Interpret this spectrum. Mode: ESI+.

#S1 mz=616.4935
89.059	40
95.085	8	C7H11+
100.039	11	C4H6NO2+
102.055	20	C4H8NO2+
118.049	9	C4H8NO3+
133.085	23
191.179	6	C14H23+
588.498	30	C37H66NO4+
598.483	63	C38H64NO4+
616.493	100	precursor
What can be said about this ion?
Ion C38H66NO5+, likely [M+H]+ of C38H65NO5; structure open. Elutes at 10.9 min.

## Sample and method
Organism: Streptomyces coelicolor
Instrument: Orbitrap ID-X
Run details: extract: butanol; method: Orbitrap ID-X LC-MS/MS
Data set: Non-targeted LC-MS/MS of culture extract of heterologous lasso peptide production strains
